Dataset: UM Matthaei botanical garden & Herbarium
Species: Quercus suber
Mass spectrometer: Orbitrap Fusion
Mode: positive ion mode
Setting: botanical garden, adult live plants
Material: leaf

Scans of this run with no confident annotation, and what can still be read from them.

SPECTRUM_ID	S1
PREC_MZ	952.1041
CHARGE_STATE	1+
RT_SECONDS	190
mass:277.0341; i:4124; ion:C13H9O7+ / mass:303.0135; i:3213 / mass:437.0140; i:1830
mass:439.0288; i:3657; ion:C21H11O11+ / mass:451.0291; i:1737 / mass:455.0247; i:2163; ion:C21H11O12+
mass:469.0399; i:10000; ion:C22H13O12+ / mass:495.0190; i:4814 / mass:517.0396; i:1864
mass:535.0504; i:2532; ion:C26H15O13+
$$$$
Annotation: Tentatively Castalagin, O=C1OCC2OC(=O)c3cc(O)c(O)c(O)c3-c3c(O)c(O)c(O)c4c3C(=O)OC(C2OC(=O)c2cc(O)c(O)c(O)c2-c2c1cc(O)c(O)c2O)C1OC(=O)c2c-4c(O)c(O)c(O)c2C1O or a related isomer (C41H26O26, [M+NH4]+).
Chance of each structure for C41H26O26 [M+NH4]+: Castalagin, O=C1OCC2OC(=O)c3cc(O)c(O)c(O)c3-c3c(O)c(O)c(O)c4c3C(=O)OC(C2OC(=O)c2cc(O)c(O)c(O)c2-c2c1cc(O)c(O)c2O)C1OC(=O)c2c-4c(O)c(O)c(O)c2C1O: 0.38; O=C1OCC2OC(=O)c3cc(O)c(O)c(O)c3-c3c(O)c(O)c(O)c4c3C(=O)OC(C2OC(=O)c2cc(O)c(O)c(O)c2-c2cc1c(O)c(O)c2O)C1OC(=O)c2c-4c(O)c(O)c(O)c2C1O: 0.04; O=C1OC2C(COC(=O)c3cc(O)c(O)c(O)c3-c3cc1c(O)c(O)c3O)OC(=O)c1cc(O)c(O)c(O)c1-c1c(O)c(O)c(O)c3c1C(=O)OC2C1OC(=O)c2c-3c(O)c(O)c(O)c2C1O: 0.04; something else: 0.54

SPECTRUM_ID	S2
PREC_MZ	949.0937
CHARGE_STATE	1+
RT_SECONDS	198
mass:277.0339; i:6787; ion:C13H9O7+ / mass:303.0128; i:4929 / mass:439.0294; i:10000; ion:C21H11O11+
mass:451.0297; i:2615 / mass:469.0401; i:3828; ion:C22H13O12+ / mass:489.0459; i:2759; ion:C25H13O11+
mass:495.0183; i:4534 / mass:505.0391; i:4553; ion:C25H13O12+ / mass:517.0399; i:6523
mass:535.0502; i:4802; ion:C26H15O13+
$$$$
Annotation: Tentatively COC1c2c(O)c(O)c(O)c3c2C(=O)OC1C1OC(=O)c2c(c(O)c(O)c(O)c2-3)-c2c(cc(O)c(O)c2O)C(=O)OC2COC(=O)c3cc(O)c(O)c(O)c3-c3c(cc(O)c(O)c3O)C(=O)OC21 or a related isomer (C42H28O26, [M+H]+). Class: Tannins.

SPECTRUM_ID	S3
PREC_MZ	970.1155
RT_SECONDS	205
mass:261.0397; i:915; ion:C13H9O6+ / mass:277.0340; i:8550; ion:C13H9O7+ / mass:303.0136; i:2642
mass:427.0292; i:5449; ion:C20H11O11+ / mass:445.0417; i:1292; ion:C20H13O12+ / mass:453.0080; i:10000
mass:471.0187; i:7515; ion:C21H11O13+ / mass:615.0615; i:3174; ion:C27H19O17+ / mass:633.0775; i:955
mass:935.0803; i:1255; ion:C41H27O26+ loss of H2O + NH3
$$$$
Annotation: Composition C41H32NO27+; not identified further.

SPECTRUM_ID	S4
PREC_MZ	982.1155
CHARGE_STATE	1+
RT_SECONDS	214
mass:277.0341; i:2808; ion:C13H9O7+ / mass:303.0134; i:10000 / mass:409.0173; i:2136
mass:421.0193; i:868 / mass:437.0135; i:1439 / mass:465.0078; i:2407
mass:487.0305; i:949 / mass:525.0283; i:871 / mass:627.0601; i:847; ion:C28H19O17+
mass:645.0712; i:6938; ion:C28H21O18+
$$$$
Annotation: C42H32NO27+; most likely C42H28O27 as [M+NH4]+. No structure assigned.

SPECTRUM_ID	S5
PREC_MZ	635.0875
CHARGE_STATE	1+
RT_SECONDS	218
mass:109.0289; i:272 / mass:127.0392; i:320 / mass:153.0182; i:5303; ion:C7H5O4+
mass:188.8319; i:215 / mass:259.0230; i:228 / mass:277.0341; i:10000; ion:C13H9O7+
mass:303.0128; i:1333 / mass:320.2619; i:201
$$$$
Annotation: C27H23O18+; most likely C27H22O18 as [M+H]+. No structure assigned.
Chance of each structure for C27H22O18 [M+H]+: Corilagin, O=C(OC1OC2COC(=O)c3cc(O)c(O)c(O)c3-c3c(cc(O)c(O)c3O)C(=O)OC(C2O)C1O)c1cc(O)c(O)c(O)c1: 0.30; Strictinin, O=C(OC1OC2COC(=O)c3cc(O)c(O)c(O)c3-c3c(cc(O)c(O)c3O)C(=O)OC2C(O)C1O)c1cc(O)c(O)c(O)c1: 0.09; O=C(OC(C(=O)CO)C1OC(=O)c2cc(O)c(O)c(O)c2-c2c(cc(O)c(O)c2O)C(=O)OCC1O)c1cc(O)c(O)c(O)c1: 0.03; something else: 0.58

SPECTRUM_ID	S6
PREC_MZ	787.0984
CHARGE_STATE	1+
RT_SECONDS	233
mass:127.0393; i:308 / mass:153.0182; i:3079; ion:C7H5O4+ / mass:237.0378; i:236
mass:277.0341; i:10000; ion:C13H9O7+ / mass:303.0128; i:1126
$$$$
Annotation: C34H27O22+; most likely C34H26O22 as [M+H]+. No structure assigned. Class: Tannins.
Chance of each structure for C34H26O22 [M+H]+: Tellimagrandin I, O=C(OC1C(O)OC2COC(=O)c3cc(O)c(O)c(O)c3-c3c(cc(O)c(O)c3O)C(=O)OC2C1OC(=O)c1cc(O)c(O)c(O)c1)c1cc(O)c(O)c(O)c1: 0.11; O=C(OCC1OC(OC(=O)c2cc(O)c(O)c(O)c2)C(O)C2OC(=O)c3cc(O)c(O)c(O)c3-c3c(cc(O)c(O)c3O)C(=O)OC12)c1cc(O)c(O)c(O)c1: 0.04; something else: 0.85

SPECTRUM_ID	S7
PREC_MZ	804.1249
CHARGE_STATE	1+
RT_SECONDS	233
mass:127.0390; i:346 / mass:153.0182; i:7373; ion:C7H5O4+ / mass:233.0445; i:209
mass:237.0393; i:375 / mass:261.0395; i:254 / mass:277.0341; i:10000; ion:C13H9O7+
mass:297.0591; i:428 / mass:303.0134; i:1741 / mass:321.0225; i:220
$$$$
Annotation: Tentatively O=C(OC1OC2COC(=O)c3cc(O)c(O)c(O)c3-c3c(cc(O)c(O)c3O)C(=O)OC(C2O)C1OC(=O)c1cc(O)c(O)c(O)c1)c1cc(O)c(O)c(O)c1 or a related isomer (C34H26O22, [M+NH4]+). Class: Tannins.

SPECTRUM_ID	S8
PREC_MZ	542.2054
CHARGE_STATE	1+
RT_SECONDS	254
mass:137.0600; i:252 / mass:149.0598; i:334 / mass:167.0699; i:318
mass:177.0544; i:572; ion:C10H9O3+ / mass:181.0856; i:508; ion:C10H13O3+ / mass:193.0859; i:2896; ion:C11H13O3+
mass:209.0807; i:2465; ion:C11H13O4+ / mass:211.0963; i:10000; ion:C11H15O4+ / mass:223.0419; i:553; ion:C11H11O3S+
$$$$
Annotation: Best ion formula, uncertain: C25H36NO10S+.

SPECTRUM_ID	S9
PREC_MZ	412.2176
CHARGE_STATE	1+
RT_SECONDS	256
mass:69.0341; i:1638; ion:C4H5O+ / mass:73.0290; i:1997; ion:C3H5O2+ / mass:85.0289; i:4553; ion:C4H5O2+
mass:87.0445; i:2876; ion:C4H7O2+ / mass:97.0288; i:4436; ion:C5H5O2+ / mass:115.0391; i:10000; ion:C5H7O3+
mass:127.0390; i:2096; ion:C6H7O3+ / mass:133.0495; i:8862; ion:C5H9O4+ / mass:145.0495; i:4753; ion:C6H9O4+
mass:150.0761; i:1455; ion:C5H12NO4+
$$$$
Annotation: Tentatively CC(C)=CCCOC1OC(COC2OCC(O)(CO)C2O)C(O)C(O)C1O or a related isomer (C17H30O10, [M+NH4]+). Class: Fatty Acyls.

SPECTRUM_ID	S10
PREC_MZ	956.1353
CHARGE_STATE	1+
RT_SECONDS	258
mass:127.0390; i:622; ion:C6H7O3+ / mass:145.0494; i:264 / mass:153.0181; i:10000; ion:C7H5O4+
mass:233.0442; i:366 / mass:261.0392; i:362 / mass:277.0340; i:2456; ion:C13H9O7+
mass:279.0501; i:269 / mass:303.0132; i:1714 / mass:599.0663; i:204
$$$$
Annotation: Tentatively Tellimagrandin II, O=C(OC1OC2COC(=O)c3cc(O)c(O)c(O)c3-c3c(cc(O)c(O)c3O)C(=O)OC2C(OC(=O)c2cc(O)c(O)c(O)c2)C1OC(=O)c1cc(O)c(O)c(O)c1)c1cc(O)c(O)c(O)c1 or a related isomer (C41H30O26, [M+NH4]+). Class: Tannins.
Chance of each structure for C41H30O26 [M+NH4]+: Tellimagrandin II, O=C(OC1OC2COC(=O)c3cc(O)c(O)c(O)c3-c3c(cc(O)c(O)c3O)C(=O)OC2C(OC(=O)c2cc(O)c(O)c(O)c2)C1OC(=O)c1cc(O)c(O)c(O)c1)c1cc(O)c(O)c(O)c1: 0.33; Nupharin A, O=C(OCC1OC(OC(=O)c2cc(O)c(O)c(O)c2)C(OC(=O)c2cc(O)c(O)c(O)c2)C2OC(=O)c3cc(O)c(O)c(O)c3-c3c(cc(O)c(O)c3O)C(=O)OC12)c1cc(O)c(O)c(O)c1: 0.17; Punicafolin, O=C(OC1OC2COC(=O)c3cc(O)c(O)c(O)c3-c3c(cc(O)c(O)c3O)C(=O)OC(C2OC(=O)c2cc(O)c(O)c(O)c2)C1OC(=O)c1cc(O)c(O)c(O)c1)c1cc(O)c(O)c(O)c1: 0.05; O=C1C(O)=CC2C(=O)OC3C(OC(=O)c4cc(O)c(O)c(O)c4)OC(COC(=O)c4cc(O)c(O)c(O)c4)C(OC(=O)c4cc(O)c(O)c(O)c4C2=C1O)C3OC(=O)c1cc(O)c(O)c(O)c1: 0.04; something else: 0.41

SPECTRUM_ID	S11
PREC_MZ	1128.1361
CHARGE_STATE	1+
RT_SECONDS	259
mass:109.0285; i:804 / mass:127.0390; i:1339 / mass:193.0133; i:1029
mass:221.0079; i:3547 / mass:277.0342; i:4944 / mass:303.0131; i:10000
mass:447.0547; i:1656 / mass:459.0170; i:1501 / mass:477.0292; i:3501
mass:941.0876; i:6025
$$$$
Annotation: Fragments with one fitting formula: 127.0390 C6H7O3+, 109.0285 C6H5O2+. No formula scored well. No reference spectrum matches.

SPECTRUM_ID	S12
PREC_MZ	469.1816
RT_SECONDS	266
mass:191.0813; i:5376; ion:C10H11N2O2+ / mass:289.1172; i:1765 / mass:307.1285; i:9316; ion:C15H19N2O5+
mass:325.1388; i:10000; ion:C15H21N2O6+ / mass:331.1287; i:1895; ion:C17H19N2O5+ / mass:349.1400; i:2233; ion:C17H21N2O6+
mass:397.1388; i:1353; ion:C21H21N2O6+ loss of H8O4 / mass:415.1490; i:3345; ion:C21H23N2O7+ loss of 3 H2O / mass:433.1604; i:3428; ion:C21H25N2O8+ loss of 2 H2O
mass:451.1702; i:3164; ion:C21H27N2O9+ loss of H2O
$$$$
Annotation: Best ion formula, uncertain: C21H29N2O10+.

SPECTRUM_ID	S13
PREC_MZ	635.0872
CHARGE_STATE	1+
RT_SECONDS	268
mass:81.0338; i:222 / mass:127.0392; i:353 / mass:153.0182; i:5337; ion:C7H5O4+
mass:259.0231; i:317 / mass:277.0339; i:10000; ion:C13H9O7+ / mass:303.0128; i:1236
$$$$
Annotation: C27H23O18+; most likely C27H22O18 as [M+H]+. No structure assigned. Class: Tannins.
Chance of each structure for C27H22O18 [M+H]+: Corilagin, O=C(OC1OC2COC(=O)c3cc(O)c(O)c(O)c3-c3c(cc(O)c(O)c3O)C(=O)OC(C2O)C1O)c1cc(O)c(O)c(O)c1: 0.30; Strictinin, O=C(OC1OC2COC(=O)c3cc(O)c(O)c(O)c3-c3c(cc(O)c(O)c3O)C(=O)OC2C(O)C1O)c1cc(O)c(O)c(O)c1: 0.09; O=C(OC(C(=O)CO)C1OC(=O)c2cc(O)c(O)c(O)c2-c2c(cc(O)c(O)c2O)C(=O)OCC1O)c1cc(O)c(O)c(O)c1: 0.03; something else: 0.58

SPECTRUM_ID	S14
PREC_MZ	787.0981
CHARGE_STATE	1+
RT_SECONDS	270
mass:127.0391; i:1581; ion:C6H7O3+ / mass:153.0182; i:10000; ion:C7H5O4+ / mass:205.0495; i:537; ion:C11H9O4+
mass:221.0084; i:281 / mass:233.0442; i:646; ion:C12H9O5+ / mass:261.0388; i:600; ion:C13H9O6+
mass:277.0342; i:1902; ion:C13H9O7+ / mass:303.0146; i:270 / mass:600.4890; i:200
mass:747.3162; i:328
$$$$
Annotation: C34H27O22+; most likely C34H26O22 as [M+H]+. No structure assigned.
Chance of each structure for C34H26O22 [M+H]+: Tellimagrandin I, O=CC(OC(=O)c1cc(O)c(O)c(O)c1)C(OC(=O)c1cc(O)c(O)c(O)c1)C1OC(=O)c2cc(O)c(O)c(O)c2-c2c(cc(O)c(O)c2O)C(=O)OCC1O: 0.17; O=C(OCC1OC(OC(=O)c2cc(O)c(O)c(O)c2)C(O)C2OC(=O)c3cc(O)c(O)c(O)c3-c3c(cc(O)c(O)c3O)C(=O)OC12)c1cc(O)c(O)c(O)c1: 0.04; O=C(OC1C(O)OC2COC(=O)c3cc(O)c(O)c(O)c3-c3cc(c(O)c(O)c3O)C(=O)OC2C1OC(=O)c1cc(O)c(O)c(O)c1)c1cc(O)c(O)c(O)c1: 0.03; Tercatain, O=C(OC1OC2COC(=O)c3cc(O)c(O)c(O)c3-c3c(cc(O)c(O)c3O)C(=O)OC(C1O)C2OC(=O)c1cc(O)c(O)c(O)c1)c1cc(O)c(O)c(O)c1: 0.03; something else: 0.73

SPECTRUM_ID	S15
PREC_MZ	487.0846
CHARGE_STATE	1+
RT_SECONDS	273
mass:85.0289; i:1116; ion:C4H5O2+ / mass:127.0755; i:1155; ion:C7H11O2+ / mass:145.0861; i:919; ion:C7H13O3+
mass:153.0182; i:1188; ion:C7H5O4+ / mass:155.0703; i:1176; ion:C8H11O3+ / mass:185.0421; i:2524; ion:C6H10NaO5+
mass:195.0291; i:861; ion:C9H7O5+ / mass:324.0246; i:571; ion:C15H9NaO7+• / mass:325.0315; i:1825; ion:C15H10NaO7+
mass:487.0845; i:10000; ion:C21H20NaO12+ precursor
$$$$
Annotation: Tentatively Hyperoside, O=c1c(OC2OC(CO)C(O)C(O)C2O)c(-c2ccc(O)c(O)c2)oc2cc(O)cc(O)c12 or a related isomer (C21H20O12, [M+Na]+).
Chance of each structure for C21H20O12 [M+Na]+: Hyperoside, O=c1c(OC2OC(CO)C(O)C(O)C2O)c(-c2ccc(O)c(O)c2)oc2cc(O)cc(O)c12: 0.15; Isoquercitroside, O=c1c(OC2OC(C(O)CO)C(O)C2O)c(-c2ccc(O)c(O)c2)oc2cc(O)cc(O)c12: 0.09; something else: 0.76

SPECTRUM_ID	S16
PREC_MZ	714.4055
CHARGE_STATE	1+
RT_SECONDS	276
mass:173.1322; i:5664; ion:C13H17+ / mass:175.1479; i:6704; ion:C13H19+ / mass:187.1480; i:5508; ion:C14H19+
mass:191.1429; i:6914; ion:C13H19O+ / mass:265.1434; i:4766; ion:C15H21O4+ / mass:435.2889; i:7842
mass:453.2993; i:10000 / mass:455.3156; i:5967; ion:C29H43O4+ / mass:471.3099; i:9131; ion:C29H43O5+
mass:481.2950; i:4744
$$$$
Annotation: Composition C36H60NO13+; not identified further.

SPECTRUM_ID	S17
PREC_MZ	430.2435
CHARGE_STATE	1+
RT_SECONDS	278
mass:81.0704; i:314 / mass:115.0390; i:399 / mass:123.1168; i:1838; ion:C9H15+
mass:159.0653; i:809; ion:C7H11O4+ from *CCOC(=O)CCC(=O)OC / mass:176.0915; i:456; ion:C7H14NO4+ / mass:216.1228; i:10000; ion:C10H18NO4+
mass:242.1375; i:313 / mass:430.2427; i:3389; ion:C21H36NO8+ precursor
$$$$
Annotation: Likely COC(=O)CCC(=O)OCCN1C(C)(C)CC(OC(=O)CCC(=O)OC)CC1(C)C (C21H35NO8, [M+H]+).
Chance of each structure for C21H35NO8 [M+H]+: COC(=O)CCC(=O)OCCN1C(C)(C)CC(OC(=O)CCC(=O)OC)CC1(C)C: 0.77; something else: 0.23

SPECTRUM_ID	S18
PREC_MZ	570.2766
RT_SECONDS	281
mass:85.0289; i:555; ion:C4H5O2+ / mass:123.1170; i:316 / mass:127.0390; i:350
mass:145.0495; i:750; ion:C6H9O4+ / mass:147.1168; i:1276; ion:C11H15+ / mass:165.1273; i:2247; ion:C11H17O+
mass:183.1377; i:1091; ion:C11H19O2+ / mass:193.1221; i:424; ion:C12H17O2+ / mass:211.1325; i:980; ion:C12H19O3+
mass:229.1432; i:10000; ion:C12H21O4+
$$$$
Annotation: Best ion formula, uncertain: C24H44NO14+.

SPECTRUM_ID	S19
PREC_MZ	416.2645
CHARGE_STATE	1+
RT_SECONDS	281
mass:133.1012; i:9312; ion:C10H13+ / mass:135.0799; i:667; ion:C9H11O+ / mass:137.0962; i:3357; ion:C9H13O+
mass:149.1326; i:1017; ion:C11H17+ / mass:186.2024; i:396 / mass:191.1429; i:10000; ion:C13H19O+
mass:209.1537; i:4316; ion:C13H21O2+ / mass:347.0578; i:455 / mass:391.7226; i:391
mass:406.3839; i:423
$$$$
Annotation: C21H38NO7+; most likely C21H34O7 as [M+NH4]+. No structure assigned.

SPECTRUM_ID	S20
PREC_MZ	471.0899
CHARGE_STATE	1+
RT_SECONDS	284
mass:185.0419; i:2323; ion:C6H10NaO5+ / mass:308.0294; i:560; ion:C15H9NaO6+• / mass:309.0370; i:1427; ion:C15H10NaO6+
mass:323.1188; i:120 / mass:453.0027; i:117 / mass:471.0896; i:10000; ion:C21H20NaO11+ precursor
$$$$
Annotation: [M+Na]+ of C21H20O11; probably Kaempferol-3-O-glucoside, O=c1c(OC2OC(CO)C(O)C(O)C2O)c(-c2ccc(O)cc2)oc2cc(O)cc(O)c12 or a near isomer.
Chance of each structure for C21H20O11 [M+Na]+: Kaempferol-3-O-glucoside, O=c1c(OC2OC(CO)C(O)C(O)C2O)c(-c2ccc(O)cc2)oc2cc(O)cc(O)c12: 0.81; kaempferol 3-O-glucofuranoside, O=c1c(OC2OC(C(O)CO)C(O)C2O)c(-c2ccc(O)cc2)oc2cc(O)cc(O)c12: 0.04; something else: 0.15

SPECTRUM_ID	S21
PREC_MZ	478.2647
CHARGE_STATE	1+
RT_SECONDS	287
mass:135.0445; i:758; ion:C8H7O2+ / mass:137.0598; i:1326; ion:C8H9O2+ / mass:147.0436; i:2289; ion:C9H7O2+
mass:149.0602; i:635; ion:C9H9O2+ / mass:167.0701; i:5010; ion:C9H11O3+ / mass:179.0702; i:10000; ion:C10H11O3+
mass:215.0701; i:448; ion:C13H11O3+ / mass:286.2603; i:449 / mass:311.1111; i:714
mass:323.1125; i:434
$$$$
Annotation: C22H40NO10+; most likely C22H36O10 as [M+NH4]+. No structure assigned. A better scan would help confirm this.

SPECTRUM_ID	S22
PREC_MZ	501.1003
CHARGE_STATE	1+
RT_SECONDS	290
mass:185.0420; i:1304; ion:C6H10NaO5+ / mass:338.0392; i:988; ion:C16H11NaO7+• / mass:339.0474; i:2578; ion:C16H12NaO7+
mass:501.1001; i:10000; ion:C22H22NaO12+ precursor
$$$$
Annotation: Tentatively Isorhamnetin-3-O-glucoside, COc1cc(-c2oc3cc(O)cc(O)c3c(=O)c2OC2OC(CO)C(O)C(O)C2O)ccc1O or a related isomer (C22H22O12, [M+Na]+).
Chance of each structure for C22H22O12 [M+Na]+: Isorhamnetin-3-O-glucoside, COc1cc(-c2oc3cc(O)cc(O)c3c(=O)c2OC2OC(CO)C(O)C(O)C2O)ccc1O: 0.65; Rhamnetin 3-galactoside, COc1cc(O)c2c(=O)c(OC3OC(CO)C(O)C(O)C3O)c(-c3ccc(O)c(O)c3)oc2c1: 0.20; something else: 0.15

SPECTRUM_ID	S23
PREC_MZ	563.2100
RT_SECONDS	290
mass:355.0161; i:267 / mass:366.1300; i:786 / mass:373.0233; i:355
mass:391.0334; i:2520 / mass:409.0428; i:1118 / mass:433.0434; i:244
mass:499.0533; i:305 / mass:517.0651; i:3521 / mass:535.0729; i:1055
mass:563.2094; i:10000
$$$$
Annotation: Composition C26H36NaO12+; not identified further. A better scan would help confirm this.

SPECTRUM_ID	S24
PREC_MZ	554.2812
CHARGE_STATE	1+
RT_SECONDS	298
mass:123.1169; i:1216; ion:C9H15+ / mass:127.0389; i:2220; ion:C6H7O3+ / mass:147.1168; i:4758; ion:C11H15+
mass:165.1273; i:6621; ion:C11H17O+ / mass:183.1381; i:2001; ion:C11H19O2+ / mass:193.1223; i:1368; ion:C12H17O2+
mass:211.1340; i:1121 / mass:229.1433; i:10000; ion:C12H21O4+ / mass:337.1642; i:5552
mass:355.1744; i:4651
$$$$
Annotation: Best ion formula, uncertain: C24H44NO13+. This ion alone may not settle the call.

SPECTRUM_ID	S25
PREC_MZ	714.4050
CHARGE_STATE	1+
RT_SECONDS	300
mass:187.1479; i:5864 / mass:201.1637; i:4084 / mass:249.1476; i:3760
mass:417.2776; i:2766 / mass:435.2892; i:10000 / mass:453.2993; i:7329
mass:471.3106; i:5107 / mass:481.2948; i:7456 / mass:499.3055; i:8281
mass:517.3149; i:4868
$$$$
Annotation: Composition C36H60NO13+; not identified further.

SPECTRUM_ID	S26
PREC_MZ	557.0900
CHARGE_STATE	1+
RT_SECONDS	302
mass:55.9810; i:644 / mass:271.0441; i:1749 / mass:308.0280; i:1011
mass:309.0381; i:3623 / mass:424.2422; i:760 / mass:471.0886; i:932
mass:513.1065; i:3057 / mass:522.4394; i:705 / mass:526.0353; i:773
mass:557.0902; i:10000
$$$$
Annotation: Composition C24H22NaO14+; not identified further. A better scan would help confirm this.

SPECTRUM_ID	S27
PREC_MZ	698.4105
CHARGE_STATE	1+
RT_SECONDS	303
mass:187.1480; i:5020; ion:C14H19+ / mass:201.1633; i:3701; ion:C15H21+ / mass:249.1484; i:4724; ion:C15H21O3+
mass:407.2947; i:5459 / mass:409.2724; i:3687 / mass:419.2936; i:6802
mass:437.3050; i:4175 / mass:447.2884; i:6348 / mass:465.3000; i:6396
mass:483.3108; i:10000
$$$$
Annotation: Composition C36H60NO12+; not identified further.

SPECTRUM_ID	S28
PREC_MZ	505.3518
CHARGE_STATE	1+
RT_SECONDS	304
mass:173.1326; i:3225; ion:C13H17+ / mass:177.1637; i:2715; ion:C13H21+ / mass:187.1479; i:8213; ion:C14H19+
mass:199.1479; i:3101; ion:C15H19+ / mass:201.1636; i:6172; ion:C15H21+ / mass:203.1430; i:3037; ion:C14H19O+
mass:205.1586; i:10000; ion:C14H21O+ / mass:405.3145; i:4084; ion:C29H41O+ / mass:423.3248; i:4189; ion:C29H43O2+ loss of CH6O4
mass:469.3314; i:3767; ion:C30H45O4+ loss of 2 H2O
$$$$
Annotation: Tentatively Arjungenin, CC1(C)CCC2(C(=O)O)CCC3(C)C(=CCC4C5(C)CC(O)C(O)C(C)(CO)C5CCC43C)C2C1O or a related isomer (C30H48O6, [M+H]+).
Chance of each structure for C30H48O6 [M+H]+: Myrianthic acid, CC1CCC2(C(=O)O)CCC3(C)C(=CCC4C5(C)CC(O)C(O)C(C)(CO)C5CCC43C)C2C1(C)O: 0.15; Arjungenin, CC1(C)CCC2(C(=O)O)CCC3(C)C(=CCC4C5(C)CC(O)C(O)C(C)(CO)C5CCC43C)C2C1O: 0.10; 1,2,3,19-Tetrahydroxyurs-12-en-28-oic acid, CC1CCC2(C(=O)O)CCC3(C)C(=CCC4C5(C)C(O)C(O)C(O)C(C)(C)C5CCC43C)C2C1(C)O: 0.04; something else: 0.71

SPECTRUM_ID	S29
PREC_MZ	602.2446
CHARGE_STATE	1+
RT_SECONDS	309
mass:97.0287; i:378 / mass:109.0288; i:267 / mass:127.0390; i:612; ion:C6H7O3+
mass:145.0495; i:385 / mass:153.0182; i:10000; ion:C7H5O4+ / mass:171.0288; i:2837; ion:C7H7O5+
mass:233.0807; i:533; ion:C13H13O4+ / mass:257.0804; i:272 / mass:297.0601; i:2971; ion:C13H13O8+
mass:315.0706; i:3982; ion:C13H15O9+
$$$$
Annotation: Tentatively CC(C)(O)C=C1C(=O)C(C)(C)C(=O)C(C)(C)C1(O)OC1OC(COC(=O)c2cc(O)c(O)c(O)c2)C(O)C(O)C1O or a related isomer (C27H36O14, [M+NH4]+).
Chance of each structure for C27H36O14 [M+NH4]+: CC(C)(O)C=C1C(=O)C(C)(C)C(=O)C(C)(C)C1(O)OC1OC(COC(=O)c2cc(O)c(O)c(O)c2)C(O)C(O)C1O: 0.52; something else: 0.48

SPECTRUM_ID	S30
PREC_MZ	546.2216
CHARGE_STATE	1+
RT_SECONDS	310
mass:81.0704; i:253 / mass:123.1171; i:263 / mass:145.0860; i:1300; ion:C7H13O3+
mass:147.1168; i:1471; ion:C11H15+ / mass:165.1273; i:1814; ion:C11H17O+ / mass:183.1374; i:275
mass:229.1440; i:1198; ion:C12H21O4+ / mass:267.1590; i:6353; ion:C15H23O4+ / mass:285.1694; i:10000; ion:C15H25O5+
mass:511.1855; i:1149; ion:C21H35O12S+ loss of H2O + NH3
$$$$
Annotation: Composition C21H40NO13S+; not identified further. A better scan would help confirm this.
